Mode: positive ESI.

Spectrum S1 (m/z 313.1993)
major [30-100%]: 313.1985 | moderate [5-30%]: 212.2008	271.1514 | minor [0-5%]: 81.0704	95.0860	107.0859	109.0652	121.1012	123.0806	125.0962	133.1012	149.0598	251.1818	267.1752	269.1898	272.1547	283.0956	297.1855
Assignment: Low-mass fragments fit 125.0962 C8H13O+, 95.0860 C7H11+, 81.0704 C6H9+. Eluted at 3.7 min.

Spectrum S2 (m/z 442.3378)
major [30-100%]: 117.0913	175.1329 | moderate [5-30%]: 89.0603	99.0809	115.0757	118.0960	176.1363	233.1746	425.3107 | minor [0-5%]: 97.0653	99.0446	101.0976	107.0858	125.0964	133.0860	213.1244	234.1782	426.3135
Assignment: [M+NH4]+ of C21H44O8, probably PPG (7), CC(O)COC(C)COC(C)COC(C)COC(C)COC(C)COC(C)CO. Class: Organooxygen compounds. Eluted at 3.7 min.
Candidates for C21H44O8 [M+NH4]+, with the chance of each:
  PPG (7), CC(O)COC(C)COC(C)COC(C)COC(C)COC(C)COC(C)CO: 73%
  CC(O)COCC(C)OCC(C)OCC(C)OCC(C)OCC(C)OCC(C)O: 4%
  not listed: 23%
Peak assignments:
  m/z 425.3107 C21H45O8+
  m/z 233.1746 C12H25O4+
  m/z 175.1329 C9H19O3+
  m/z 117.0913 C6H13O2+
  m/z 115.0757 C6H11O2+
  m/z 107.0858 C8H11+
  m/z 99.0809 C6H11O+
  m/z 99.0446 C5H7O2+
  m/z 97.0653 C6H9O+
  m/z 89.0603 C4H9O2+ (*COC(C)CO)

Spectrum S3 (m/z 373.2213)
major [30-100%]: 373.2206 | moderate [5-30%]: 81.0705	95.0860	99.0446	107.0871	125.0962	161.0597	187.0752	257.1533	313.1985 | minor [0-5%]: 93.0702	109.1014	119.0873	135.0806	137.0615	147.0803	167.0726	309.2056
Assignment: Tentative composition C19H33O7+. This ion alone may not settle the call. Eluted at 3.7 min.
Peak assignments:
  m/z 373.2206 precursor
  m/z 309.2056 C18H29O4+
  m/z 257.1533 C17H21O2+
  m/z 187.0752 C12H11O2+
  m/z 161.0597 C10H9O2+
  m/z 147.0803 C10H11O+
  m/z 135.0806 C9H11O+
  m/z 125.0962 C8H13O+
  m/z 109.1014 C8H13+
  m/z 99.0446 C5H7O2+
  m/z 95.0860 C7H11+
  m/z 93.0702 C7H9+
  m/z 81.0705 C6H9+

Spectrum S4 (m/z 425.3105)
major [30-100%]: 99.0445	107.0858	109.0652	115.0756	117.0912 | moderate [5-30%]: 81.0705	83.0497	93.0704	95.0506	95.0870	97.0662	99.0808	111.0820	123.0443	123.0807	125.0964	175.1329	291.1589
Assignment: [M+H]+ of C21H44O8; best candidate, uncertain: PPG (7), CC(O)COC(C)COC(C)COC(C)COC(C)COC(C)COC(C)CO. Class: Organooxygen compounds. This scan alone may not settle the call. Eluted at 3.7 min.
Candidates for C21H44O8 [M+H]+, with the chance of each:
  PPG (7), CC(O)COC(C)COC(C)COC(C)COC(C)COC(C)COC(C)CO: 61%
  CC(O)COCC(C)OCC(C)OCC(C)OCC(C)OCC(C)OCC(C)O: 6%
  OCCCOCCCOCCCOCCCOCCCOCCCOCCCO: 5%
  not listed: 28%
Peak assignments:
  m/z 175.1329 C9H19O3+
  m/z 125.0964 C8H13O+
  m/z 123.0807 C8H11O+
  m/z 123.0443 C7H7O2+
  m/z 117.0912 C6H13O2+
  m/z 115.0756 C6H11O2+
  m/z 109.0652 C7H9O+
  m/z 107.0858 C8H11+
  m/z 99.0808 C6H11O+
  m/z 99.0445 C5H7O2+
  m/z 93.0704 C7H9+
  m/z 83.0497 C5H7O+
  m/z 81.0705 C6H9+

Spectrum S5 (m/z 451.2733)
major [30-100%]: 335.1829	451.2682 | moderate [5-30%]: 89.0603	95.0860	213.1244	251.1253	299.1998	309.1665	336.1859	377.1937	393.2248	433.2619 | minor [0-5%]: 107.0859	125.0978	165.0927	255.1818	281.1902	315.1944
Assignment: Neutral losses: H2O to 433.2619. Low-mass fragments fit 107.0859 C8H11+, 95.0860 C7H11+, 89.0603 C4H9O2+. Eluted at 3.7 min.

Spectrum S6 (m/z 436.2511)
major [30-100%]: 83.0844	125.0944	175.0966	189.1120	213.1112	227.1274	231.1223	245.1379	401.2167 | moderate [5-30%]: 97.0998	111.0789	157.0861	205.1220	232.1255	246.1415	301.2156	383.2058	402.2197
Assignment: Tentative composition C20H38NO9+. Eluted at 3.8 min.
Peak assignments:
  m/z 401.2167 C20H33O8+
  m/z 383.2058 C20H31O7+
  m/z 245.1379 C12H21O5+
  m/z 231.1223 C11H19O5+
  m/z 227.1274 C12H19O4+
  m/z 205.1220 C13H17O2+
  m/z 189.1120 C9H17O4+
  m/z 175.0966 C8H15O4+
  m/z 157.0861 C8H13O3+

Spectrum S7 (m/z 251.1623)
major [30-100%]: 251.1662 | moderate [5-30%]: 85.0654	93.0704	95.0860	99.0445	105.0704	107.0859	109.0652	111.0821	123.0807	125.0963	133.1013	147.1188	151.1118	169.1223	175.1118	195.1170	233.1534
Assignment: Candidate ion formulas, none certain: C13H24NaO3+ (77% of fragment height). Low-mass fragments fit 169.1223 C10H17O2+, 151.1118 C10H15O+, 125.0963 C8H13O+, 99.0445 C5H7O2+, 95.0860 C7H11+, 85.0654 C5H9O+. Eluted at 3.6 min.

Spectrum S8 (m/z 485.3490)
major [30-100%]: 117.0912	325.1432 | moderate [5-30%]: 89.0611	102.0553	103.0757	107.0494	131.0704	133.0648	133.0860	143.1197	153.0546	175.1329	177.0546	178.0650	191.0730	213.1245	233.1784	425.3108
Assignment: Low-mass fragments fit 153.0546 C8H9O3+, 133.0860 C6H13O3+, 131.0704 C6H11O3+, 117.0912 C6H13O2+, 107.0494 C7H7O+, 103.0757 C5H11O2+, 102.0553 C4H8NO2+. Eluted at 3.7 min.

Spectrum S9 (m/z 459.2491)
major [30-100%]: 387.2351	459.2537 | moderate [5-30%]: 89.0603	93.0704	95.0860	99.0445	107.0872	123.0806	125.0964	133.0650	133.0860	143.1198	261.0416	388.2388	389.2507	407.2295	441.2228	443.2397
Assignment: Low-mass fragments fit 133.0860 C6H13O3+, 125.0964 C8H13O+, 123.0806 C8H11O+, 99.0445 C5H7O2+, 95.0860 C7H11+, 93.0704 C7H9+, 89.0603 C4H9O2+. Eluted at 3.8 min.

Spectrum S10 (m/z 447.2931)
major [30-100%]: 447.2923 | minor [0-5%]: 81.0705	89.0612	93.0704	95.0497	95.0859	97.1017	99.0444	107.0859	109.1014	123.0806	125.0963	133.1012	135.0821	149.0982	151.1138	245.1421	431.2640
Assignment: Composition C21H44NaO8+; not identified further. This ion alone may not settle the call. Eluted at 3.7 min.

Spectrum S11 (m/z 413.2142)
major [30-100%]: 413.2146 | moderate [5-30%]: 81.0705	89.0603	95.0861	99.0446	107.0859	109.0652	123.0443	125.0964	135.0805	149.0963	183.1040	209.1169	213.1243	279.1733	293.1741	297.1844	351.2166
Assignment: Likely formula C19H34O8 ([M+Na]+, ion C19H34NaO8+). This ion alone may not settle the call. Eluted at 3.6 min.
Peak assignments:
  m/z 413.2146 precursor
  m/z 293.1741 C17H25O4+
  m/z 209.1169 C12H17O3+
  m/z 149.0963 C10H13O+
  m/z 135.0805 C9H11O+
  m/z 125.0964 C8H13O+
  m/z 123.0443 C7H7O2+
  m/z 109.0652 C7H9O+
  m/z 107.0859 C8H11+
  m/z 99.0446 C5H7O2+
  m/z 95.0861 C7H11+
  m/z 89.0603 C4H9O2+
  m/z 81.0705 C6H9+

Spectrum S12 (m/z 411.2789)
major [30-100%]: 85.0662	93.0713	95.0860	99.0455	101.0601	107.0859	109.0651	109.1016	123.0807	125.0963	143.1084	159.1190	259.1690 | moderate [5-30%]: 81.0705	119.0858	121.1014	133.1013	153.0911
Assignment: Low-mass fragments fit 133.1013 C10H13+, 125.0963 C8H13O+, 123.0807 C8H11O+, 121.1014 C9H13+, 119.0858 C9H11+, 109.1016 C8H13+, 109.0651 C7H9O+, 107.0859 C8H11+, 101.0601 C5H9O2+, 95.0860 C7H11+, 81.0705 C6H9+. Eluted at 3.7 min.

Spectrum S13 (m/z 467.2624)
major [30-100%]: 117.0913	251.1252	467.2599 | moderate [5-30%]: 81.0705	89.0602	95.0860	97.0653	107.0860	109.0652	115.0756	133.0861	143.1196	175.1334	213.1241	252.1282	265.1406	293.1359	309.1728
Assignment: Low-mass fragments fit 133.0861 C6H13O3+, 117.0913 C6H13O2+, 115.0756 C6H11O2+, 109.0652 C7H9O+, 107.0860 C8H11+, 97.0653 C6H9O+, 95.0860 C7H11+, 89.0602 C4H9O2+, 81.0705 C6H9+. Eluted at 3.7 min.

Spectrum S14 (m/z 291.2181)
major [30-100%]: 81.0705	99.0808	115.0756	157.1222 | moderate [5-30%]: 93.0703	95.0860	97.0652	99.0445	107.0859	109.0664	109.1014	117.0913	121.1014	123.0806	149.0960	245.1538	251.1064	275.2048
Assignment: Low-mass fragments fit 157.1222 C9H17O2+, 117.0913 C6H13O2+, 115.0756 C6H11O2+, 99.0808 C6H11O+, 81.0705 C6H9+. Eluted at 3.7 min.

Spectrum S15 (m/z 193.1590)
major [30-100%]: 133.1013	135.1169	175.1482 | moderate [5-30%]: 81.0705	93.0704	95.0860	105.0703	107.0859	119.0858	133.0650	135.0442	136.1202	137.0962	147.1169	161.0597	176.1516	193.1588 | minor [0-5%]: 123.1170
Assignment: Likely formula C13H20O ([M+H]+, ion C13H21O+). Eluted at 3.6 min.
Candidates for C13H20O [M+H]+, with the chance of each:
  Ionone, CC(=O)C=CC1C(C)=CCCC1(C)C: 10%
  1-(3-methyl-6-prop-1-en-2-ylcyclohex-2-en-1-yl)propan-2-one, C=C(C)C1CCC(C)=CC1CC(C)=O: 5%
  pseudoionone, CC(=O)C=CC=C(C)CCC=C(C)C: 4%
  not listed: 81%
Peak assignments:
  m/z 193.1588 precursor
  m/z 175.1482 C13H19+
  m/z 147.1169 C11H15+
  m/z 137.0962 C9H13O+
  m/z 135.1169 C10H15+
  m/z 133.1013 C10H13+
  m/z 123.1170 C9H15+
  m/z 119.0858 C9H11+
  m/z 107.0859 C8H11+
  m/z 105.0703 C8H9+
  m/z 95.0860 C7H11+
  m/z 93.0704 C7H9+
  m/z 81.0705 C6H9+

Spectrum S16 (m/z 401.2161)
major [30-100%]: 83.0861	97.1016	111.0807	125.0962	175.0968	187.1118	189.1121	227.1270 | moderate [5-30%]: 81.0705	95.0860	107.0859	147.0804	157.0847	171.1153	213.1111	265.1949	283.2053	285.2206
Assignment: Low-mass fragments fit 125.0962 C8H13O+, 111.0807 C7H11O+, 107.0859 C8H11+, 97.1016 C7H13+, 95.0860 C7H11+, 83.0861 C6H11+, 81.0705 C6H9+. Eluted at 3.8 min.

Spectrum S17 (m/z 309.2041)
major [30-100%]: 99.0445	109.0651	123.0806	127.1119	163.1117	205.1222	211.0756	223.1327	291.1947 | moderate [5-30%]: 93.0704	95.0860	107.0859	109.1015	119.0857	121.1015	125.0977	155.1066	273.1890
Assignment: Neutral losses: H2O to 291.1947. Low-mass fragments fit 163.1117 C11H15O+, 155.1066 C9H15O2+, 127.1119 C8H15O+, 109.1015 C8H13+, 109.0651 C7H9O+, 107.0859 C8H11+, 99.0445 C5H7O2+, 95.0860 C7H11+, 93.0704 C7H9+. Eluted at 3.7 min.

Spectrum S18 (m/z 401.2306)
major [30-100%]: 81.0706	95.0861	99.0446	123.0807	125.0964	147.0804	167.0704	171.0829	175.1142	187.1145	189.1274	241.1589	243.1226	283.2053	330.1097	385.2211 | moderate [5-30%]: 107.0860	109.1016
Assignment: Low-mass fragments fit 125.0964 C8H13O+, 123.0807 C8H11O+, 109.1016 C8H13+, 107.0860 C8H11+, 99.0446 C5H7O2+, 95.0861 C7H11+, 81.0706 C6H9+. Eluted at 3.6 min.

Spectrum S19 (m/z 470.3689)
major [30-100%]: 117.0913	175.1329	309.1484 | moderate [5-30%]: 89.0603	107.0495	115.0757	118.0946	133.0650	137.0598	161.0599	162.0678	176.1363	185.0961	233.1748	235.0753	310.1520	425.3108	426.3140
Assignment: Likely formula C23H48O8 ([M+NH4]+, ion C23H52NO8+). Eluted at 3.6 min.
Candidates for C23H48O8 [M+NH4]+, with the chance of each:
  CCOCC(C)OCC(C)OCC(C)OCC(C)OCC(C)OCC(C)OCC(C)O: 37%
  CCOC(C)COC(C)COC(C)COC(C)COC(C)COC(C)COC(C)CO: 9%
  not listed: 54%
Peak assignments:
  m/z 425.3108 C21H45O8+
  m/z 233.1748 C12H25O4+
  m/z 185.0961 C13H13O+
  m/z 175.1329 C9H19O3+
  m/z 161.0599 C10H9O2+
  m/z 137.0598 C8H9O2+
  m/z 133.0650 C9H9O+
  m/z 117.0913 C6H13O2+
  m/z 115.0757 C6H11O2+
  m/z 107.0495 C7H7O+
  m/z 89.0603 C4H9O2+

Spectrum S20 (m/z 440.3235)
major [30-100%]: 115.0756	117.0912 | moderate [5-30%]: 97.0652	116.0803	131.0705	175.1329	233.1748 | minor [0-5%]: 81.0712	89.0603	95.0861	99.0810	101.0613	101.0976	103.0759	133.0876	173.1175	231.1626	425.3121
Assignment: Tentative composition C21H46NO8+. This scan alone may not settle the call. Eluted at 3.7 min.
Peak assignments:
  m/z 233.1748 C12H25O4+
  m/z 175.1329 C9H19O3+
  m/z 173.1175 C9H17O3+
  m/z 131.0705 C6H11O3+
  m/z 117.0912 C6H13O2+
  m/z 115.0756 C6H11O2+
  m/z 97.0652 C6H9O+
  m/z 89.0603 C4H9O2+

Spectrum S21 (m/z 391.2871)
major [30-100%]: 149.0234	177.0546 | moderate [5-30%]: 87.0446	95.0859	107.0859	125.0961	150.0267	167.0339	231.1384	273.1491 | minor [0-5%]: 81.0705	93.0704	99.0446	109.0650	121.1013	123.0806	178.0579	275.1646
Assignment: Candidate ion formulas, none certain: C21H43O4S+ (76% of fragment height). Low-mass fragments fit 125.0961 C8H13O+, 107.0859 C8H11+, 95.0859 C7H11+, 87.0446 C4H7O2+. Eluted at 3.7 min.

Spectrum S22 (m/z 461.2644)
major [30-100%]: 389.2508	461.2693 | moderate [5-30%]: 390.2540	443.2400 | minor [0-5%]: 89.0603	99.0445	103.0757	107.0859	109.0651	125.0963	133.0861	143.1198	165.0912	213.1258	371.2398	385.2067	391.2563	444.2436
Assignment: Candidate ion formulas, none certain: C21H43NaO7P+ (74% of fragment height). Eluted at 3.7 min.

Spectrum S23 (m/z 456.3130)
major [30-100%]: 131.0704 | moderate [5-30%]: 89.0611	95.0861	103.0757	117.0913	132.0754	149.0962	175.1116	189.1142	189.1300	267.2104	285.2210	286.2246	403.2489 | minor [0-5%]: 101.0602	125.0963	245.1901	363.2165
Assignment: Low-mass fragments fit 149.0962 C10H13O+, 131.0704 C6H11O3+, 117.0913 C6H13O2+, 103.0757 C5H11O2+, 95.0861 C7H11+. Eluted at 3.7 min.

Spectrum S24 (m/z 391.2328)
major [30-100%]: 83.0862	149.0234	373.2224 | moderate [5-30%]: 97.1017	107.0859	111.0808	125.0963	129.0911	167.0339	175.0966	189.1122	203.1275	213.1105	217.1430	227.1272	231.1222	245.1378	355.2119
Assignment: Tentative composition C19H35O8+. Eluted at 3.6 min.
Peak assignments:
  m/z 373.2224 C19H33O7+
  m/z 355.2119 C19H31O6+
  m/z 245.1378 C12H21O5+
  m/z 231.1222 C11H19O5+
  m/z 227.1272 C12H19O4+
  m/z 217.1430 C11H21O4+
  m/z 203.1275 C10H19O4+
  m/z 189.1122 C9H17O4+
  m/z 175.0966 C8H15O4+
  m/z 167.0339 C8H7O4+
  m/z 149.0234 C8H5O3+
  m/z 129.0911 C7H13O2+
  m/z 125.0963 C8H13O+
  m/z 111.0808 C7H11O+
  m/z 107.0859 C8H11+
  m/z 97.1017 C7H13+
  m/z 83.0862 C6H11+

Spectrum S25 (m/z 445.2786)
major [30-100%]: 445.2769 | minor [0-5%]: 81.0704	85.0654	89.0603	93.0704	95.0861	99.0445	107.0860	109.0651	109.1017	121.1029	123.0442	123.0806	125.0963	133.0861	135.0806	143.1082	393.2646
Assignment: Tentative composition C21H42NaO8+. This ion alone may not settle the call. Eluted at 3.7 min.
Peak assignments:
  m/z 445.2769 precursor
  m/z 135.0806 C9H11O+
  m/z 133.0861 C6H13O3+
  m/z 125.0963 C8H13O+
  m/z 123.0806 C8H11O+
  m/z 123.0442 C7H7O2+
  m/z 109.1017 C8H13+
  m/z 109.0651 C7H9O+
  m/z 107.0860 C8H11+
  m/z 99.0445 C5H7O2+
  m/z 95.0861 C7H11+
  m/z 93.0704 C7H9+
  m/z 89.0603 C4H9O2+
  m/z 85.0654 C5H9O+
  m/z 81.0704 C6H9+

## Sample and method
Source given for the study: environmental samples
MS platform: Q Exactive
Preparation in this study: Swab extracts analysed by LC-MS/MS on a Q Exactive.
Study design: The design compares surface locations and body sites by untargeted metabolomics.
Area: Driver
Material: car surface swab
Study: MS Human habitat Group 3
Accession: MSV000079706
